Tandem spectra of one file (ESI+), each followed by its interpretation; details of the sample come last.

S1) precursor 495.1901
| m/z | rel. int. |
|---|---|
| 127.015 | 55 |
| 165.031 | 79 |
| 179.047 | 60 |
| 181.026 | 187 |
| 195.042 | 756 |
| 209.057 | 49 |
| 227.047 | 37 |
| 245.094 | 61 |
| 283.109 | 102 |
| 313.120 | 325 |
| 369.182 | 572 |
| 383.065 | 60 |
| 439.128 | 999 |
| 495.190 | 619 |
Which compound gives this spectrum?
Losses from the precursor: C4H8 to 439.128. Tentative formulas, best first: C21H37O9P2+ 0.78. Top candidate: [M+H]+ of C21H36O9P2. Assuming C21H37O9P2+: assigned ions: 439.128 C17H29O9P2+, 383.065 C13H21O9P2+, 369.182 C19H30O5P+, 313.120 C15H22O5P+, 283.109 C14H20O4P+, 245.094 C11H18O4P+, 209.057 C7H14O5P+, 195.042 C6H12O5P+, 181.026 C5H10O5P+, 179.047 C6H12O4P+, 165.031 C5H10O4P+, 127.015 C2H8O4P+. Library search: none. Elutes at 261 s.

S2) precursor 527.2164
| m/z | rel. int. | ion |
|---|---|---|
| 101.059 | 34 |  |
| 127.015 | 605 | C2H8O4P+ |
| 179.047 | 101 | C6H12O4P+ |
| 189.031 | 210 | C7H10O4P+ |
| 197.057 | 171 | C6H14O5P+ |
| 227.068 | 999 | C7H16O6P+ |
| 241.062 | 223 | C11H14O4P+ |
| 245.094 | 510 | C11H18O4P+ |
| 301.156 | 32 |  |
| 401.208 | 862 | C20H34O6P+ |
| 527.210 | 32 |  |
Best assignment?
C22H41O10P2+; most likely C22H40O10P2 as [M+H]+. No structure assigned. Confidence 0.81. Elutes at 268 s.
Possible structures for C22H40O10P2 [M+H]+ (probability): COP(=O)(OC)OCC(CO)(CO)COP(=O)(OC)Oc1ccc(C(C)(C)C)cc1C(C)(C)C (in silico) (0.14); none of these (0.86)

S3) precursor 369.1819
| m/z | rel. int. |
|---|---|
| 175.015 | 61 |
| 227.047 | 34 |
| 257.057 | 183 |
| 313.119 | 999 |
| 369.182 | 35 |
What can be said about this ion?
Losses from the precursor: C4H8 to 313.119. Tentative formulas, best first: C19H30O5P+ 0.47. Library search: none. Elutes at 291 s.

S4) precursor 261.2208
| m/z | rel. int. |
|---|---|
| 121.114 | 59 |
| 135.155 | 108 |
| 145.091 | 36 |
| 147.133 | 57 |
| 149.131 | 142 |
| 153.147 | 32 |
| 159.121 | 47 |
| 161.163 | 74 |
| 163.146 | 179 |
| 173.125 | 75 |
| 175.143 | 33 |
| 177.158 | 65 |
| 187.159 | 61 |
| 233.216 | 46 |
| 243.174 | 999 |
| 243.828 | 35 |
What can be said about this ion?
The ion is C18H29O+. This scan alone may not settle the call. Some main peaks are unassigned, so the spectrum may be mixed. Elutes at 301 s.

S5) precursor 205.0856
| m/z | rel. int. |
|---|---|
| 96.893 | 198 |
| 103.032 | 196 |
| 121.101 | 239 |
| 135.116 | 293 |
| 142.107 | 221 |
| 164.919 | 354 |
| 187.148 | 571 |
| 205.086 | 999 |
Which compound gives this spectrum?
Tentative composition C12H13O3+. This scan alone may not settle the call. Elutes at 304 s.

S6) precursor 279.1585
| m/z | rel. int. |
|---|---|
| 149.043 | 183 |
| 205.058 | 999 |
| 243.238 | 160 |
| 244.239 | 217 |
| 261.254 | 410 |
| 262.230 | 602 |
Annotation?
The ion is C16H23O4+. This scan alone may not settle the call. Some main peaks are unassigned, so the spectrum may be mixed. Elutes at 308 s.

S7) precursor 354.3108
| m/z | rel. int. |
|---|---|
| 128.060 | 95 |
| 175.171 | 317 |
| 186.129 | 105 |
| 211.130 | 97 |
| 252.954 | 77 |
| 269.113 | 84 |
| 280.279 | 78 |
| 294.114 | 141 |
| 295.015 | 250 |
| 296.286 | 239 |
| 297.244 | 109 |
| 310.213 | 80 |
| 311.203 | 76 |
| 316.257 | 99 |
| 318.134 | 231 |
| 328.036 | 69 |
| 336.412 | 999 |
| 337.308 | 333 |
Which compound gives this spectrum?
Tentative composition C20H40N3O2+. This scan alone may not settle the call. Elutes at 309 s.

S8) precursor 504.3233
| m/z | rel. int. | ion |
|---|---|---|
| 128.953 | 39 |  |
| 217.098 | 66 | C10H18O3P+ |
| 319.108 | 61 | C17H20O4P+ |
| 375.171 | 999 | C21H28O4P+ |
| 431.234 | 713 | C25H36O4P+ loss of C4H11N |
| 447.168 | 52 |  |
| 487.296 | 197 | C29H44O4P+ loss of NH3 |
Annotation?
Tentative composition C29H47NO4P+. Confidence 0.59. Elutes at 314 s.
Possible structures for C29H43O4P [M+NH4]+ (probability): CC(C)(C)c1cc2c(c(C(C)(C)C)c1)OP(=O)(O)Oc1c(cc(C(C)(C)C)cc1C(C)(C)C)C2 (0.47); none of these (0.53)

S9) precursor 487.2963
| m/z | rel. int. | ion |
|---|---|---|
| 319.109 | 235 | C17H20O4P+ |
| 375.172 | 999 | C21H28O4P+ |
| 431.234 | 115 | C25H36O4P+ loss of C4H8 |
What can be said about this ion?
[M+H]+ of C29H43O4P; best candidate, uncertain: CC(C)(C)c1cc2c(c(C(C)(C)C)c1)OP(=O)(O)Oc1c(cc(C(C)(C)C)cc1C(C)(C)C)C2. Class: Organic phosphoric acids and derivatives. Confidence 0.54. Elutes at 319 s.
Possible structures for C29H43O4P [M+H]+ (probability): CC(C)(C)c1cc2c(c(C(C)(C)C)c1)OP(=O)(O)Oc1c(cc(C(C)(C)C)cc1C(C)(C)C)C2 (0.54); CC(C)(C)c1ccc2c(C(C)(C)C)c1Cc1c(C(C)(C)C)ccc(c1C(C)(C)C)OP(=O)(O)O2 (0.04); COP1(=O)Oc2c(cc(C(C)(C)C)cc2C(C)(C)C)-c2cc(C(C)(C)C)cc(C(C)(C)C)c2O1 (0.04); CC(C)(C)c1cc2c(c(C(C)(C)C)c1)Cc1c(cc(C(C)(C)C)cc1C(C)(C)C)OP(=O)(O)O2 (0.04); none of these (0.34)

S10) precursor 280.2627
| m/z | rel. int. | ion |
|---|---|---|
| 95.085 | 175 | C7H11+ |
| 97.101 | 80 | C7H13+ |
| 109.101 | 170 | C8H13+ |
| 114.091 | 91 | C6H12NO+ |
| 121.101 | 88 | C9H13+ |
| 123.117 | 123 | C9H15+ |
| 128.107 | 84 | C7H14NO+ |
| 133.101 | 102 | C10H13+ |
| 135.117 | 91 | C10H15+ |
| 147.117 | 93 | C11H15+ |
| 149.132 | 97 | C11H17+ |
| 161.132 | 91 |  |
| 163.148 | 87 | C12H19+ |
| 165.164 | 100 | C12H21+ |
| 179.179 | 92 | C13H23+ |
| 245.226 | 683 | C18H29+ loss of H2O + NH3 |
| 263.237 | 883 | C18H31O+ loss of NH3 |
| 280.263 | 999 | precursor |
What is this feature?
Tentatively the lipid FA 18:2 amide (C18H33NO, [M+H]+). Confidence 0.55. Elutes at 356 s.

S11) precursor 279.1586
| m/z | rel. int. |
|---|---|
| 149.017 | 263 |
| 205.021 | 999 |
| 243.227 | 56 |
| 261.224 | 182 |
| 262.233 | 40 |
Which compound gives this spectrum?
The ion is C16H23O4+. This scan alone may not settle the call. Some main peaks are unassigned, so the spectrum may be mixed. Elutes at 356 s.

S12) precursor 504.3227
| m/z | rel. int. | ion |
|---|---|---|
| 319.109 | 47 | C17H20O4P+ |
| 375.172 | 999 | C21H28O4P+ |
| 431.234 | 701 | C25H36O4P+ loss of C4H11N |
| 487.297 | 194 | C29H44O4P+ loss of NH3 |
What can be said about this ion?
Tentative composition C29H47NO4P+. Confidence 0.59. Elutes at 365 s.
Possible structures for C29H43O4P [M+NH4]+ (probability): CC(C)(C)c1cc2c(c(C(C)(C)C)c1)OP(=O)(O)Oc1c(cc(C(C)(C)C)cc1C(C)(C)C)C2 (0.47); none of these (0.53)

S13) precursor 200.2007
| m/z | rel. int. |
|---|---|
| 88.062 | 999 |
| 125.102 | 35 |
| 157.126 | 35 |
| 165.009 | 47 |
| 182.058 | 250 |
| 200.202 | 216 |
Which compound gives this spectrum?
Tentative composition C12H26NO+. This scan alone may not settle the call. Some main peaks are unassigned, so the spectrum may be mixed. Elutes at 367 s.

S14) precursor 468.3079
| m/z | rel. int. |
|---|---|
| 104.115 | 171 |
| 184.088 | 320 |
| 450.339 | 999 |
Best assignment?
The ion is C22H47NO7P+. This scan alone may not settle the call. Some main peaks are unassigned, so the spectrum may be mixed. Elutes at 369 s.

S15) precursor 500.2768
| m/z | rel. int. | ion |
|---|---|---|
| 359.230 | 275 |  |
| 439.247 | 34 |  |
| 441.245 | 63 |  |
| 482.265 | 999 | C25H41NO6P+ loss of H2O |
Best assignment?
Tentatively the lipid LPE 20:5 (C25H42NO7P, [M+H]+). This scan alone may not settle the call. Confidence 0.58. Elutes at 372 s.

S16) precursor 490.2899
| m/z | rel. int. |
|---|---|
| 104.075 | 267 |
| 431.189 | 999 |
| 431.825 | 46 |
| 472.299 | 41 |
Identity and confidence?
Tentative composition C22H46NNaO7P+. This scan alone may not settle the call. Some main peaks are unassigned, so the spectrum may be mixed. Elutes at 374 s.

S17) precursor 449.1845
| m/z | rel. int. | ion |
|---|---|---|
| 97.005 | 78 | CH6O3P+ |
| 117.010 | 999 |  |
| 147.021 | 553 | C5H8O3P+ |
| 149.036 | 148 | C5H10O3P+ |
| 159.021 | 58 | C6H8O3P+ |
| 165.031 | 240 | C5H10O4P+ |
| 179.047 | 156 | C6H12O4P+ |
| 197.057 | 64 |  |
| 213.008 | 192 | C5H11O5P2+ |
| 215.083 | 69 | C10H16O3P+ |
| 243.018 | 910 | C6H13O6P2+ |
| 323.177 | 57 | C18H28O3P+ |
| 353.188 | 89 | C19H30O4P+ loss of CH5O3P |
| 361.096 | 159 | C15H23O6P2+ loss of C5H12O |
| 371.198 | 60 |  |
| 387.148 | 64 | C18H29O5P2+ loss of C2H6O2 |
| 417.159 | 205 | C19H31O6P2+ loss of CH4O |
| 449.185 | 72 | precursor |
What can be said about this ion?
Tentative composition C20H35O7P2+. Confidence 0.58. Elutes at 376 s.

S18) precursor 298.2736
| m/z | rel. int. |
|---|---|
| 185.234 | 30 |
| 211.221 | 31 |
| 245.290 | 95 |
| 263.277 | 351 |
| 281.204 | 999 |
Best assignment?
Tentative composition C18H36NO2+. This scan alone may not settle the call. Some main peaks are unassigned, so the spectrum may be mixed. Elutes at 383 s.

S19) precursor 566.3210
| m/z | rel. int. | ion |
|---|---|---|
| 104.107 | 122 | C5H14NO+ |
| 146.982 | 419 | C2H5NaO4P+ |
| 361.273 | 123 | C23H37O3+ |
| 383.255 | 204 |  |
| 507.248 | 999 | C25H41NaO7P+ loss of C3H9N |
| 566.321 | 191 | precursor |
Annotation?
Probably LPC 20:4, C28H50NO7P, as [M+Na]+. Confidence 0.87. Elutes at 389 s.

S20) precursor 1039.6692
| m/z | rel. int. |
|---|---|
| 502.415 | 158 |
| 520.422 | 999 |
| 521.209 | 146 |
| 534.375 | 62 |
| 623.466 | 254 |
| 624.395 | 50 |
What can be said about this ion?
Tentative composition C52H101N2O14P2+. This scan alone may not settle the call. Some main peaks are unassigned, so the spectrum may be mixed. Elutes at 405 s.

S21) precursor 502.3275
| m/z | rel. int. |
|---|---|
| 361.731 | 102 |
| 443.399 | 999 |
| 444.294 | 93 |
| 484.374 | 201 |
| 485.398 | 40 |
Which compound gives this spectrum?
Tentative composition C26H49NO6P+. This scan alone may not settle the call. Elutes at 406 s.

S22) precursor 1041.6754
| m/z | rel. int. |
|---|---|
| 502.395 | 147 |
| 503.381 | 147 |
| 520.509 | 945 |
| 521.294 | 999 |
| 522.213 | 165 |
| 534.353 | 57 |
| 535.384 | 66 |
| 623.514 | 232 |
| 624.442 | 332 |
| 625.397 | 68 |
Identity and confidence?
Tentative composition C52H101N2O14P2+. What was isolated is the M+2 isotope of that ion. Elutes at 408 s.

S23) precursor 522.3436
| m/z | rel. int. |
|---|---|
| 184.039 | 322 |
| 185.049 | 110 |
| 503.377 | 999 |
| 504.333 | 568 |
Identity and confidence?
Tentative composition C26H51NO7P+. What was isolated is the M+2 isotope of that ion. Elutes at 412 s.

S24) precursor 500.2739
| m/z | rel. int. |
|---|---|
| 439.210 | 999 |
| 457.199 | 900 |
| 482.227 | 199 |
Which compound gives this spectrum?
The ion is C23H44NNaO7P+. This scan alone may not settle the call. Elutes at 419 s.

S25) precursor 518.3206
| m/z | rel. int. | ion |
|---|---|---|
| 146.982 | 995 | C2H5NaO4P+ |
| 313.274 | 730 | C19H37O3+ |
| 335.256 | 34 |  |
| 459.248 | 999 | C21H41NaO7P+ loss of C3H9N |
| 518.322 | 216 | precursor |
Identity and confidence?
Tentatively the lipid LPC 16:0 (C24H50NO7P, [M+Na]+). Confidence 0.64. Elutes at 428 s.

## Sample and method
Species: Homo sapiens
Study design: Plasma lipidomics of two patient cohorts sampled before and one hour after an intervention: exercise treadmill testing or a planned myocardial infarction. Each patient serves as their own control.
Extract: modified Folch chloroform/methanol
Material: plasma
Method: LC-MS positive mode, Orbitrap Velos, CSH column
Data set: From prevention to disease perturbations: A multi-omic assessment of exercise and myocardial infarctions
